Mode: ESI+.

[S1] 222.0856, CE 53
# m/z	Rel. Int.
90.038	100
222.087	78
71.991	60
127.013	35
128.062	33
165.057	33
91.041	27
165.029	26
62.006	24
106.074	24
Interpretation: The ion is C13H15ClN+. The selected precursor is its M+2 isotope peak. The spectrum may be mixed. Retention 244 s.

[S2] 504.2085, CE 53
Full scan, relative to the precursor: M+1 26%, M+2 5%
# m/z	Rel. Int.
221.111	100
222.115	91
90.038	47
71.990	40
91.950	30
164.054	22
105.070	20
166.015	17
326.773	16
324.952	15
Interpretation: Not annotated. Retention 231 s.

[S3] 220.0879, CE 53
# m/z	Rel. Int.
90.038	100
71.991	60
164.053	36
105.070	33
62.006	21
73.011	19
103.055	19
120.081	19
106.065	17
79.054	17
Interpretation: Unknown. Retention 238 s.

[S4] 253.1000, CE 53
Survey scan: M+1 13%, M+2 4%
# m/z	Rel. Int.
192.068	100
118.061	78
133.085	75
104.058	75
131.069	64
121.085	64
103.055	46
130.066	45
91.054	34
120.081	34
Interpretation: The ion is C12H17N2O2S+. A better scan would help confirm this. Much of the strong signal is not assigned to this ion. Retention 257 s.

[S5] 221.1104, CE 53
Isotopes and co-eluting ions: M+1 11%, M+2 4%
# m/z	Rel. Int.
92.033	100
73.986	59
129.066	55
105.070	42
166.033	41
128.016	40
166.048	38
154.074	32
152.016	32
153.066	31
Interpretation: The ion is C12H17N2S+. A better scan would help confirm this. Much of the strong signal is not assigned to this ion. Retention 250 s.

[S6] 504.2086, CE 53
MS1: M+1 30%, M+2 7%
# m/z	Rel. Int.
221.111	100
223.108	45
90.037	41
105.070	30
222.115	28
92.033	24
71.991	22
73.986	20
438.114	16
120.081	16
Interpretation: Unassigned. Retention 234 s.

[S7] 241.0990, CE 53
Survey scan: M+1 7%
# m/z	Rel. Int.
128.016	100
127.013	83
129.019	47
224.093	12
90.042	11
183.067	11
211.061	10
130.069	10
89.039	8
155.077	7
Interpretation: Ion formula probably C11H15N2O4+. The selected precursor is its M+2 isotope peak. Retention 244 s.

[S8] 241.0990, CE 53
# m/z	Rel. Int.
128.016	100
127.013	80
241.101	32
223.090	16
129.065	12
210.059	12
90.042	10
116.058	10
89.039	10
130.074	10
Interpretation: Ion formula probably C11H15N2O4+. The selected precursor is its M+2 isotope peak. Retention 234 s.

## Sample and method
Source: Rattus norvegicus
MS platform: Thermo Q Exactive Orbitrap
This injection: treatment: fluoxetine; material: serum; health: chronic social isolation (depression model); dose: 15 mg/kg/day; time: 3 weeks treatment; chromatography: HILIC; SeQuant ZIC-HILIC (150 x 2.1mm,5um)
Project: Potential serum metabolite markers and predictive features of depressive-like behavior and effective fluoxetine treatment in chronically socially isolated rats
